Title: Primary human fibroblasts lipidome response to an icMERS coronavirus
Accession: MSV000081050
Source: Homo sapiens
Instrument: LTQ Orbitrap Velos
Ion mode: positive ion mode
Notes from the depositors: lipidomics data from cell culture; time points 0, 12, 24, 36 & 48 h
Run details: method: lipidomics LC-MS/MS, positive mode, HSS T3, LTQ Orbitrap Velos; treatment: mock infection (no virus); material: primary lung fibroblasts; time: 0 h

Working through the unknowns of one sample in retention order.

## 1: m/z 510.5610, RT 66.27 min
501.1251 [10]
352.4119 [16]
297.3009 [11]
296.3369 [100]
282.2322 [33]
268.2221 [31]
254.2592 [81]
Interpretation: Composition C34H72NO+; not identified further. This scan alone may not settle the call.

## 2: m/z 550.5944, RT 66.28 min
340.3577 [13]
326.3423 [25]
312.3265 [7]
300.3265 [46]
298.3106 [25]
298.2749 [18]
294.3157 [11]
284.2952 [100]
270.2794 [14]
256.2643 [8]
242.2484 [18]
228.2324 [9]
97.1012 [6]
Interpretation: Formula candidates: C37H76NO+ 0.62. The first would be C37H75NO as [M+H]+. Under C37H76NO+: peaks explained: 340.3577 C22H46NO+, 326.3423 C21H44NO+, 312.3265 C20H42NO+, 300.3265 C19H42NO+, 298.3106 C19H40NO+, 294.3157 C20H40N+, 284.2952 C18H38NO+, 270.2794 C17H36NO+, 256.2643 C16H34NO+, 242.2484 C15H32NO+, 228.2324 C14H30NO+, 97.1012 C7H13+.

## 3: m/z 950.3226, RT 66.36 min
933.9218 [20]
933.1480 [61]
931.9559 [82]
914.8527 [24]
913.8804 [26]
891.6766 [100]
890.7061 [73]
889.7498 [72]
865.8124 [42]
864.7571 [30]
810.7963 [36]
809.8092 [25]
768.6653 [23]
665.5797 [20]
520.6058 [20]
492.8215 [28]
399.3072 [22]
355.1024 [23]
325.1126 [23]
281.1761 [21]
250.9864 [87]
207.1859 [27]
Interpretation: Likely siloxane background ion. This scan alone may not settle the call.

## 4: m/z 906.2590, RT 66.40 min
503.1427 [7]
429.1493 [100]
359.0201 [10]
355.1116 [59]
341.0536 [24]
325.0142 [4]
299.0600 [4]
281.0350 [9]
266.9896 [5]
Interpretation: Likely siloxane background ion. This scan alone may not settle the call.

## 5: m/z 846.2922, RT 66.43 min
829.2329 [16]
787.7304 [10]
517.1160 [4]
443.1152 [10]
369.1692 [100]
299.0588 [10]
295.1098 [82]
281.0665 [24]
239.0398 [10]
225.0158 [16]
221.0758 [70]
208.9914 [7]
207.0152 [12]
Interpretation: Likely siloxane background ion. This scan alone may not settle the call.

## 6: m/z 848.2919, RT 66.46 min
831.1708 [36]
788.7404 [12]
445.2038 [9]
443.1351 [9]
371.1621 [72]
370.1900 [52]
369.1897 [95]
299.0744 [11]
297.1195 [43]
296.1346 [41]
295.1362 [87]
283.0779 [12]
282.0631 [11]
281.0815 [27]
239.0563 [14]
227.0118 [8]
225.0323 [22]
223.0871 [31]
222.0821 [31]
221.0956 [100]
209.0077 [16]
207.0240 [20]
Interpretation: Likely siloxane background ion. This scan alone may not settle the call.

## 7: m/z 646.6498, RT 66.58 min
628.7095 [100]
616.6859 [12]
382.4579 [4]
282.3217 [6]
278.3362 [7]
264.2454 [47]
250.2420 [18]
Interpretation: Composition C43H84NO2+; not identified further. This scan alone may not settle the call. Much of the strong signal is not assigned to this ion.

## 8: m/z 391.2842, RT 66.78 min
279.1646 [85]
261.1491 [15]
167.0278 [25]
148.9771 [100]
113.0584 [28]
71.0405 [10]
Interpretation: Ion C24H39O4+, likely [M+H]+ of C24H38O4; structure open. Much of the strong signal is not assigned to this ion.

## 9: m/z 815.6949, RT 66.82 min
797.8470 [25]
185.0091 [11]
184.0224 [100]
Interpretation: Tentative composition C47H96N2O6P+. This scan alone may not settle the call.

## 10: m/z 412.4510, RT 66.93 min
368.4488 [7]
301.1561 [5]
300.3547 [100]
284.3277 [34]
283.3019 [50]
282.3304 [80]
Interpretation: Composition C27H58NO+; not identified further. This scan alone may not settle the call. Much of the strong signal is not assigned to this ion.

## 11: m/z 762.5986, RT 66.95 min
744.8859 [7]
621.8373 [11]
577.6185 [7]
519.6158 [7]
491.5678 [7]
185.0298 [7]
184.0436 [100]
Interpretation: [M]+ of C42H85NO8P; a weak lead is CCCCCCCCCCCCCCCC(=O)OCC(COP(=O)(OCC)OCC[N+](C)(C)C)OC(=O)CCCCCCCCCCCCCCC or something close to it.

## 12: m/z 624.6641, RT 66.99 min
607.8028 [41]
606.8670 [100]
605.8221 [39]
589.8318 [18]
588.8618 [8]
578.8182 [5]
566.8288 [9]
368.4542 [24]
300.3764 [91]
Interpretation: Likely inorganic or metal-containing ion.

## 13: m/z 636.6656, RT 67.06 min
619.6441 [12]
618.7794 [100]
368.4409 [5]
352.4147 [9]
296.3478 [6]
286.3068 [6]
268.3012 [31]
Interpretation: Composition C42H86NO2+; not identified further. This scan alone may not settle the call. Much of the strong signal is not assigned to this ion.

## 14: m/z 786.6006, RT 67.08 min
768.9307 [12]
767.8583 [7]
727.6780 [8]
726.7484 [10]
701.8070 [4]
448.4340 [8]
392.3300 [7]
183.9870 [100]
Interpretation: Tentative composition C44H85NO8P+. This scan alone may not settle the call.

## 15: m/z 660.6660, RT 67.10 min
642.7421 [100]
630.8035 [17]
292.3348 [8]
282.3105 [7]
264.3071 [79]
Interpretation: Composition C44H86NO2+; not identified further. This scan alone may not settle the call. Much of the strong signal is not assigned to this ion.
